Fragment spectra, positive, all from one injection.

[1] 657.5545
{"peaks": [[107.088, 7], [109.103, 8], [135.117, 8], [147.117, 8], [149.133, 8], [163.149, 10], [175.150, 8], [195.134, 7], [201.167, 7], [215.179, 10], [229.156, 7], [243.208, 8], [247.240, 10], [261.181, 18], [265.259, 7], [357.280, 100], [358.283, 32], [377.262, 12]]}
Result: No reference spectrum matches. No formula scored well. Small ions: 149.133 C11H17+, 147.117 C11H15+, 135.117 C10H15+. Elutes at 14.9 min.

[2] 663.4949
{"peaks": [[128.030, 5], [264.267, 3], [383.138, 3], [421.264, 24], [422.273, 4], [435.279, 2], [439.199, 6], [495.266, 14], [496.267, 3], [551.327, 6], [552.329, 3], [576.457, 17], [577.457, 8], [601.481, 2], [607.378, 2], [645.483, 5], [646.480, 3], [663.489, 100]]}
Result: Tentative composition C36H68N2NaO7+. A better scan would help confirm this. Elutes at 14.9 min.

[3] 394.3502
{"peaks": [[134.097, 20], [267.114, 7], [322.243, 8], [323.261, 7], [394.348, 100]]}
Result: C28H44N+; most likely C28H43N as [M+H]+. No structure assigned. Likely class: Benzene and substituted derivatives. A better scan would help confirm this. Elutes at 15.0 min.
Fragment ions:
394.348 precursor
323.261 C23H33N+•
134.097 C9H12N+
Candidates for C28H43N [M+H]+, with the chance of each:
DODPA, CC(C)(C)CC(C)(C)c1ccc(Nc2ccc(C(C)(C)CC(C)(C)C)cc2)cc1 (30%)
CCCCCC(C)(C)c1ccc(Nc2ccc(C(C)(C)CCCCC)cc2)cc1 (11%)
CCC(C)(C)C(C)(C)c1ccc(Nc2ccc(C(C)(C)C(C)(C)CC)cc2)cc1 (4%)
none of these (55%)

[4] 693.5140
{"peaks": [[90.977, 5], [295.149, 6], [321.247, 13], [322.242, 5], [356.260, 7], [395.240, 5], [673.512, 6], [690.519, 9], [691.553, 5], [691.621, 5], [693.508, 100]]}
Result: The ion is C42H70NaO6+. Another ion of the same compound would help confirm this. Elutes at 15.1 min.

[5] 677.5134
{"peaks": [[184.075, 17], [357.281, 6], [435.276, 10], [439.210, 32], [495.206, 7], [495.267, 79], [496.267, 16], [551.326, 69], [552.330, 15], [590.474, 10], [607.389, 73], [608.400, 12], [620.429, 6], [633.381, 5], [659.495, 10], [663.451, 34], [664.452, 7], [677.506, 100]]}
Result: The ion is C37H70N2NaO7+. Another ion of the same compound would help confirm this. Much of the strong signal is not assigned to this ion. Elutes at 15.3 min.

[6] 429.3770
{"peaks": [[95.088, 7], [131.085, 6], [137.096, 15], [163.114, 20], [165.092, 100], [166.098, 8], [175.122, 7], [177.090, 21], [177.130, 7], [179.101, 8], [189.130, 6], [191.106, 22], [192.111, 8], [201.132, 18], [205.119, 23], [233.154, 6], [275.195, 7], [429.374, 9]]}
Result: The ion is C29H49O2+. Likely class: Prenol lipids. A better scan would help confirm this. Elutes at 15.3 min.
Fragment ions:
429.374 precursor
233.154 C15H21O2+
165.092 C10H13O2+
137.096 C9H13O+
131.085 C10H11+
Candidates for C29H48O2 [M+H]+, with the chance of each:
C=C(C)CCCC(C)CCCC(C)CCCC1(C)CCc2c(C)c(O)c(C)c(C)c2O1 (30%)
C=C(C)C(CCC(C)CCCC(C)C)CCC1(C)CCc2c(C)c(O)c(C)c(C)c2O1 (3%)
none of these (67%)

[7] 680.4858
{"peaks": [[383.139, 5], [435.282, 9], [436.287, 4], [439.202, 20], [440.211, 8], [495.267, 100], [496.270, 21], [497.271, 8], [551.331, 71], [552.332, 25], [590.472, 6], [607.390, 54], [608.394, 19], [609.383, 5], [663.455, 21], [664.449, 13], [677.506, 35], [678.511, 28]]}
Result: Likely Tris(2,4-di-tert-butylphenyl)phosphate, CC(C)(C)c1ccc(OP(=O)(Oc2ccc(C(C)(C)C)cc2C(C)(C)C)Oc2ccc(C(C)(C)C)cc2C(C)(C)C)c(C(C)(C)C)c1 (C42H63O4P, [M+NH4]+). Likely class: Organic phosphoric acids and derivatives. Elutes at 15.3 min.
Fragment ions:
664.449 C41H63NO4P+
663.455 C42H64O4P+
607.390 C38H56O4P+
551.331 C34H48O4P+
495.267 C30H40O4P+
439.202 C26H32O4P+
Candidates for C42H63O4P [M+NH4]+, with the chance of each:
Tris(2,4-di-tert-butylphenyl)phosphate, CC(C)(C)c1ccc(OP(=O)(Oc2ccc(C(C)(C)C)cc2C(C)(C)C)Oc2ccc(C(C)(C)C)cc2C(C)(C)C)c(C(C)(C)C)c1 (72%)
none of these (28%)

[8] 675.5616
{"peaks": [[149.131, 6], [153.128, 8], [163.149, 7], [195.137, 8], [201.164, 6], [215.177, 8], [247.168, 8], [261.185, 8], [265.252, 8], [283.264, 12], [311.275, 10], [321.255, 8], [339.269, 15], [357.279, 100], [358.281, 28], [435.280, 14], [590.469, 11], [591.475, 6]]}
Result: C42H75O6+; most likely C42H74O6 as [M+H]+. No structure assigned. Likely class: Steroids and steroid derivatives. Elutes at 15.3 min.
Fragment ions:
591.475 C40H63O3+
357.279 C24H37O2+
339.269 C24H35O+
311.275 C23H35+
283.264 C18H35O2+
265.252 C18H33O+
261.185 C17H25O2+
201.164 C15H21+
163.149 C12H19+
153.128 C10H17O+
Candidates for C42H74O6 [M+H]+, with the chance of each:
CCCCCCC(O)CCCCCCCCCCC(=O)OC1CCC2(C)C(CCC3C2CC(O)C2(C)C(C(C)CCC(=O)O)CCC32)C1 (in silico) (8%)
CCCCCCC(O)CCCCCCCCCCC(=O)OC1CCC2(C)C(C1)CC(O)C1C2CCC2(C)C(C(C)CCC(=O)O)CCC12 (in silico) (6%)
none of these (86%)

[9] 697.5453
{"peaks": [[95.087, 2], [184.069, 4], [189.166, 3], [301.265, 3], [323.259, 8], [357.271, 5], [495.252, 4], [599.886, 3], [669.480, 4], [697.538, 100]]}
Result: Tentative composition C42H74NaO6+. Another ion of the same compound would help confirm this. Elutes at 15.4 min.

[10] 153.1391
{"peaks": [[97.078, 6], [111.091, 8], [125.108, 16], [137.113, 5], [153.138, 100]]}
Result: Tentative composition C9H17N2+. A better scan would help confirm this. Elutes at 15.5 min.

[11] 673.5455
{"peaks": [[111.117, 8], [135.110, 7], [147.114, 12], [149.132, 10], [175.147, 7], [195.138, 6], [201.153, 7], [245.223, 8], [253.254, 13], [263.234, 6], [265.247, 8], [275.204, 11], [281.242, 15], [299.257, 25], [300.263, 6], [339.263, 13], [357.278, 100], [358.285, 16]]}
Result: [M+H]+ of C42H72O6; probably CCCCCCCCC=CCCCCCCCC(=O)OC1CCC2(C)C(C1)CC(O)C1C2CC(O)C2(C)C(C(C)CCC(=O)O)CCC12 or a near isomer. A better scan would help confirm this. Elutes at 15.5 min.
Fragment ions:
358.285 C24H38O2+•
357.278 C24H37O2+
195.138 C12H19O2+
149.132 C11H17+
111.117 C8H15+

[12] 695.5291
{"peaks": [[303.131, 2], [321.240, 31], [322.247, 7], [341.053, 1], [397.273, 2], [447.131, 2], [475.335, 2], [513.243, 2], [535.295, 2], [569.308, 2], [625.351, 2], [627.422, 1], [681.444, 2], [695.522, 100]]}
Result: Tentatively CCCCCCCCC=CCCCCCCCC(=O)OC1CCC2(C)C(C1)CC(O)C1C2CC(O)C2(C)C(C(C)CCC(=O)O)CCC12 or a related isomer (C42H72O6, [M+Na]+). Another ion of the same compound would help confirm this. Elutes at 15.5 min.
Fragment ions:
695.522 precursor
321.240 C18H34NaO3+

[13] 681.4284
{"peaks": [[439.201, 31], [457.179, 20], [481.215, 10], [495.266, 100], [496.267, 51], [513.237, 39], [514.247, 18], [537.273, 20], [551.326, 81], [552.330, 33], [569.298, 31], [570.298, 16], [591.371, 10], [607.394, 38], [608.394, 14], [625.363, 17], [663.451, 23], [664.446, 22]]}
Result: Tentative composition C36H58N4NaO7+. This spectrum alone may not be enough to confirm it. Elutes at 15.5 min.

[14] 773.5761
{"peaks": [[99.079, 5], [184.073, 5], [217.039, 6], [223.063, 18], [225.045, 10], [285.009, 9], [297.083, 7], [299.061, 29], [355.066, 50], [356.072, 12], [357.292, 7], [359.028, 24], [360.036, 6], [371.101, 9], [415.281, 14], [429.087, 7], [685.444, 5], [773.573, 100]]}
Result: Tentative composition C48H78NaO6+. Another ion of the same compound would help confirm this. Much of the strong signal is not assigned to this ion. Elutes at 15.8 min.

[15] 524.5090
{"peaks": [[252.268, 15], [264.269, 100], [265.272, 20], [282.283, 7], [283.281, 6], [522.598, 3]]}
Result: A weak lead: Cer 33:1;O2, C33H65NO3, [M+H]+. A better scan would help confirm this. Elutes at 15.9 min.
Fragment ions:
264.269 C18H34N+
252.268 C17H34N+

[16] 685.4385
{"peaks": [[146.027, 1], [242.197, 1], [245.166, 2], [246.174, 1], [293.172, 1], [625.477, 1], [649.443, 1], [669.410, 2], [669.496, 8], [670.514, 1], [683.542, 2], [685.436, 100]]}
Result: Tentative composition C42H63NaO4P+. Another ion of the same compound would help confirm this. Elutes at 16.3 min.

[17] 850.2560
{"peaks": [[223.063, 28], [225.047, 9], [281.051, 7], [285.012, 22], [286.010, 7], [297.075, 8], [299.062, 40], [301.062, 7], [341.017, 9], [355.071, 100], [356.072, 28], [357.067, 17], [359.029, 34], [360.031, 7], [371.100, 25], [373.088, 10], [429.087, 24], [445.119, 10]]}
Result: Likely siloxane background ion. Elutes at 16.5 min.

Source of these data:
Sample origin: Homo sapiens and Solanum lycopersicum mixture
Instrument: maXis
Preparation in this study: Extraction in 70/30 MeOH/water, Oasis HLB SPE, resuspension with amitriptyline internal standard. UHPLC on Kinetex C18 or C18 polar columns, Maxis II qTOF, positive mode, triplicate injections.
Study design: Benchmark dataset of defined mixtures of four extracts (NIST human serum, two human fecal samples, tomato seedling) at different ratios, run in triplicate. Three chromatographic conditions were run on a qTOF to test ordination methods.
Run details: extract: 70/30 methanol/water, SPE Oasis HLB; material: mixture of human serum (NIST SRM 1950), human fecal extracts and tomato seedling extract; serum percent: 50
Dataset: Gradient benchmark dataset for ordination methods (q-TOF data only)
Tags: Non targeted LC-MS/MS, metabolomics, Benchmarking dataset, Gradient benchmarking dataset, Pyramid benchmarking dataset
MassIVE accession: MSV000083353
